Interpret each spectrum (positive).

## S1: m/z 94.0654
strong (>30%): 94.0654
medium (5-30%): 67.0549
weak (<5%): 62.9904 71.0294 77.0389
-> Best ion formula, uncertain: C6H8N+. Observed at 0.1 min.
Assigned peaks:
- m/z 67.0549 C5H7+
- m/z 77.0389 C6H5+
- m/z 94.0654 C6H8N+ (precursor)

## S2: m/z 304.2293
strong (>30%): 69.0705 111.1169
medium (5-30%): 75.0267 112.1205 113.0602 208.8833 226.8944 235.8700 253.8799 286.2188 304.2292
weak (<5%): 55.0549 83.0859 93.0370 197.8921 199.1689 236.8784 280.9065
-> Mass differences fit H2O to 286.2188. Tentative formulas, best first: C16H34NO2S+ 0.51. If right, neutral C16H33NO2S, [M+H]+. Assuming C16H34NO2S+: assigned ions: 286.2188 C16H32NOS+, 113.0602 C6H9O2+, 111.1169 C8H15+, 75.0267 C3H7S+, 69.0705 C5H9+. Observed at 0.5 min.

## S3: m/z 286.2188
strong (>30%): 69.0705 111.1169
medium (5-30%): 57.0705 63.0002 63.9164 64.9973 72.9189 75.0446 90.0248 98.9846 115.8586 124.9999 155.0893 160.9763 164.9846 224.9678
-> Low-mass fragments fit 111.1169 C8H15+, 75.0446 C3H7O2+, 69.0705 C5H9+, 57.0705 C4H9+. Tentative formulas, best first: C16H32NOS+ 0.35. Observed at 0.5 min.

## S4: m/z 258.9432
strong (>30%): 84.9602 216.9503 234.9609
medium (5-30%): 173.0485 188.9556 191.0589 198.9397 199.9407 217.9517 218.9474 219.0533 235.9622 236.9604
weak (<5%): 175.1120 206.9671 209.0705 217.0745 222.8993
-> Reads as inorganic or metal-containing ion. Observed at 1.0 min.

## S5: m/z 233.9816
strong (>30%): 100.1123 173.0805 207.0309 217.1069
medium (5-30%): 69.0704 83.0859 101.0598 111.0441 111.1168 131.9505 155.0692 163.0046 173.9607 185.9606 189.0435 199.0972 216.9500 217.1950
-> Unknown. Observed at 1.5 min.

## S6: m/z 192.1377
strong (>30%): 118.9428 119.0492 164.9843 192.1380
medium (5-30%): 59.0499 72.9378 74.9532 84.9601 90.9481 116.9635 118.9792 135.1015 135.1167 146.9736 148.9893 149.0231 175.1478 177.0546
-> Composition C12H18NO+; not identified further. Observed at 1.7 min.

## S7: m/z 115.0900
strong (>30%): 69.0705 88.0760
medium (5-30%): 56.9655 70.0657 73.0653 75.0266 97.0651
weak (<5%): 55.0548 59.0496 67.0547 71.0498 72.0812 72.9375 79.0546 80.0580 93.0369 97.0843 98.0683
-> No annotation. Observed at 1.8 min.

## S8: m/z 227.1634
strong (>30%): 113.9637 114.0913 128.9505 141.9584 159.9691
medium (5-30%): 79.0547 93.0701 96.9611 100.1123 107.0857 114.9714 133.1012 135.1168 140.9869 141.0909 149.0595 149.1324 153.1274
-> Best ion formula, uncertain: C13H23O3+. Some main peaks are unassigned, so the spectrum may be mixed. Observed at 1.8 min.

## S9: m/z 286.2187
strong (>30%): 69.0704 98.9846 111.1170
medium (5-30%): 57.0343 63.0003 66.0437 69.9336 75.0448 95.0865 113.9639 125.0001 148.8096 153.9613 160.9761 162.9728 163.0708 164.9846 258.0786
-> Low-mass fragments fit 111.1170 C8H15+, 75.0448 C3H7O2+, 69.0704 C5H9+. Observed at 1.9 min.

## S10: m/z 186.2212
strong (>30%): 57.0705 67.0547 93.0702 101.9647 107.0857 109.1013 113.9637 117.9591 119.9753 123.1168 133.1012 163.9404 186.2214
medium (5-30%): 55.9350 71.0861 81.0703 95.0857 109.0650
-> Best ion formula, uncertain: C12H28N+. Some main peaks are unassigned, so the spectrum may be mixed. Observed at 2.4 min.

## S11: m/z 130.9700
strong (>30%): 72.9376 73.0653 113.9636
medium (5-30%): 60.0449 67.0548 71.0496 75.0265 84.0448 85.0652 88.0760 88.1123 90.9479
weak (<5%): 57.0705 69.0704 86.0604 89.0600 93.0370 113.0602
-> Not annotated. Observed at 3.0 min.

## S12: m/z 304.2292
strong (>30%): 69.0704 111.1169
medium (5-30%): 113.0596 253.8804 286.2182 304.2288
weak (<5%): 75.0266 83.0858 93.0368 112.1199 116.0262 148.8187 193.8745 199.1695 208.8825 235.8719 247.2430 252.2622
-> Mass differences fit H2O to 286.2182. Low-mass fragments fit 111.1169 C8H15+, 69.0704 C5H9+. Tentative formulas, best first: C16H34NO2S+ 0.47. Observed at 4.1 min.

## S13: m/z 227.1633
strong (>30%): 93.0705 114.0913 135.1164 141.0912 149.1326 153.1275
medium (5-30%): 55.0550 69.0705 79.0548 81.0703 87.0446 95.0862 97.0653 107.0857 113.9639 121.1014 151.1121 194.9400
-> C13H23O3+; most likely C13H22O3 as [M+H]+. No structure assigned. Observed at 4.7 min.
Assigned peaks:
- m/z 55.0550 C4H7+
- m/z 69.0705 C5H9+
- m/z 79.0548 C6H7+
- m/z 81.0703 C6H9+
- m/z 87.0446 C4H7O2+
- m/z 93.0705 C7H9+
- m/z 95.0862 C7H11+
- m/z 97.0653 C6H9O+
- m/z 107.0857 C8H11+
- m/z 121.1014 C9H13+
- m/z 135.1164 C10H15+
- m/z 141.0912 C8H13O2+
- m/z 149.1326 C11H17+
- m/z 151.1121 C10H15O+
- m/z 153.1275 C10H17O+
Structure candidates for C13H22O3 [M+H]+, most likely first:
- Methyl dihydrojasmonate, CCCCCC1C(=O)CCC1CC(=O)OC 0.10
- other 0.90

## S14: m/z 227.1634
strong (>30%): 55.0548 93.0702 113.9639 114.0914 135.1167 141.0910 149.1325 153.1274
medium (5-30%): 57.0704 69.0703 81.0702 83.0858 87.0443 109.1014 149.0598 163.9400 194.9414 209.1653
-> C13H23O3+; most likely C13H22O3 as [M+H]+. No structure assigned. Observed at 5.5 min.
Assigned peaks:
- m/z 55.0548 C4H7+
- m/z 57.0704 C4H9+
- m/z 69.0703 C5H9+
- m/z 81.0702 C6H9+
- m/z 83.0858 C6H11+
- m/z 87.0443 C4H7O2+
- m/z 93.0702 C7H9+
- m/z 109.1014 C8H13+
- m/z 135.1167 C10H15+
- m/z 141.0910 C8H13O2+
- m/z 149.1325 C11H17+
- m/z 153.1274 C10H17O+
Structure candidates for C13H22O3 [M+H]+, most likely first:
- Methyl dihydrojasmonate, CCCCCC1C(=O)CCC1CC(=O)OC 0.10
- other 0.90

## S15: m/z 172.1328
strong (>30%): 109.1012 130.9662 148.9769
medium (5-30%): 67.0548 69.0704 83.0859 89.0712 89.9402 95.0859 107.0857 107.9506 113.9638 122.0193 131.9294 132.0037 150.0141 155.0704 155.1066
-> C9H18NO2+; most likely C9H14O2 as [M+NH4]+. No structure assigned. Observed at 7.5 min.

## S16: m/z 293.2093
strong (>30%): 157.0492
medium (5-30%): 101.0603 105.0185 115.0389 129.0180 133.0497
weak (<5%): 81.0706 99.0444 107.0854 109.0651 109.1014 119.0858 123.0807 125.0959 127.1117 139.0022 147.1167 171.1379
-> Best ion formula, uncertain: C18H29O3+. This scan alone may not settle the call. Some main peaks are unassigned, so the spectrum may be mixed. Observed at 7.8 min.

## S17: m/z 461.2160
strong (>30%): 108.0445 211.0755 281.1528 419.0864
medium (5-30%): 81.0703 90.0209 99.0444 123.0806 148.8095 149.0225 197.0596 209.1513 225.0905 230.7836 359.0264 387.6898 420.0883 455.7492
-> Best ion formula, uncertain: C25H33O8+. Another ion of the same compound would help confirm this. Some main peaks are unassigned, so the spectrum may be mixed. Observed at 7.9 min.

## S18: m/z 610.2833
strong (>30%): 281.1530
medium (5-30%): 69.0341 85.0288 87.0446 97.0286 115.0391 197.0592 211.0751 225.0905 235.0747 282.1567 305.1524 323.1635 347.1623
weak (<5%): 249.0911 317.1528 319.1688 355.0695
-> Tentatively Aceroside III, OCC1(O)COC(OCC2OC(OC3CCCCc4ccc(O)c(c4)Oc4ccc(cc4)CC3)C(O)C(O)C2O)C1O or a related isomer (C30H40O12, [M+NH4]+). Observed at 8.0 min.
Assigned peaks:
- m/z 69.0341 C4H5O+
- m/z 85.0288 C4H5O2+
- m/z 87.0446 C4H7O2+
- m/z 97.0286 C5H5O2+
- m/z 115.0391 C5H7O3+
- m/z 197.0592 C13H9O2+
- m/z 211.0751 C14H11O2+
- m/z 225.0905 C15H13O2+
- m/z 235.0747 C16H11O2+
- m/z 281.1530 C19H21O2+
- m/z 305.1524 C21H21O2+
- m/z 319.1688 C22H23O2+
- m/z 323.1635 C21H23O3+
Structure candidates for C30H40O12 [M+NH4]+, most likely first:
- Aceroside III, OCC1(O)COC(OCC2OC(OC3CCCCc4ccc(O)c(c4)Oc4ccc(cc4)CC3)C(O)C(O)C2O)C1O 0.34
- OCC1(O)COC(OCC2OC(OC3CCCCc4ccc(O)c(c4)Oc4cccc(c4)CC3)C(O)C(O)C2O)C1O 0.13
- other 0.53

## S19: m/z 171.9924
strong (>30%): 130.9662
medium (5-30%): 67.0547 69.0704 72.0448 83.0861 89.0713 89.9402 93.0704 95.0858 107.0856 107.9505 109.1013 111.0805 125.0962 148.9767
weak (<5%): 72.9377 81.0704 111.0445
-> Reads as iron adduct ion (FeC4H8N2O2+). Observed at 8.4 min.

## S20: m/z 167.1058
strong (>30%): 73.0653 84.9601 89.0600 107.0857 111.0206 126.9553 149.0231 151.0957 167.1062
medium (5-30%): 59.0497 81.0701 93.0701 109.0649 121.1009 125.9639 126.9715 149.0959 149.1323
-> Best ion formula, uncertain: C10H15O2+. Some main peaks are unassigned, so the spectrum may be mixed. Observed at 8.8 min.

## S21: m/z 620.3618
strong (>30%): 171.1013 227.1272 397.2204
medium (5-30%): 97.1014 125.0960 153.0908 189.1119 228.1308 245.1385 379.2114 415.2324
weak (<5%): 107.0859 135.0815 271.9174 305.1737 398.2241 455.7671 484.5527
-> Best ion formula, uncertain: C30H54NO12+. Observed at 9.0 min.
Assigned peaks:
- m/z 97.1014 C7H13+
- m/z 125.0960 C8H13O+
- m/z 153.0908 C9H13O2+
- m/z 171.1013 C9H15O3+
- m/z 189.1119 C9H17O4+
- m/z 227.1272 C12H19O4+
- m/z 245.1385 C12H21O5+
- m/z 397.2204 C21H33O7+
- m/z 415.2324 C21H35O8+

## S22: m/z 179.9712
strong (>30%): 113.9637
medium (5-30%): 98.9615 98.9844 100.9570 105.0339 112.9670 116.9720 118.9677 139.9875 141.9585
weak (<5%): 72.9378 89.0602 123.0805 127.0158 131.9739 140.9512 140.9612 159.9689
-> Reads as inorganic or metal-containing ion. Observed at 9.2 min.

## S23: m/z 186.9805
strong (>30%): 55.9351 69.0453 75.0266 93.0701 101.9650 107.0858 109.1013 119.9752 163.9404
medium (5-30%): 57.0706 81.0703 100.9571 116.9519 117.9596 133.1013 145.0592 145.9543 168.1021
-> Unassigned. Observed at 9.2 min.

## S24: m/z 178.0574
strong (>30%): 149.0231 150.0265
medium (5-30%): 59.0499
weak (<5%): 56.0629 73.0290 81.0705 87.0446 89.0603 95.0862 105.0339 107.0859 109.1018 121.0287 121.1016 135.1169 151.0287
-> Mass differences fit C2H4 to 150.0265. Observed at 9.7 min.

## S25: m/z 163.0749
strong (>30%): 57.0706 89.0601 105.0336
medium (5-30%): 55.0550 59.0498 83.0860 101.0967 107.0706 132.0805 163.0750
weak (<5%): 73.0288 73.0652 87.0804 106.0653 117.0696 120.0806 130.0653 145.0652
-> Composition C10H11O2+; not identified further. Possibly formed in the source. Observed at 9.7 min.

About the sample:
Listed for the study as a whole: Bacteria, Fungi
Instrument: Q Exactive Plus
Setting: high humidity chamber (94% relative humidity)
Material: building material coupon swab
Dataset: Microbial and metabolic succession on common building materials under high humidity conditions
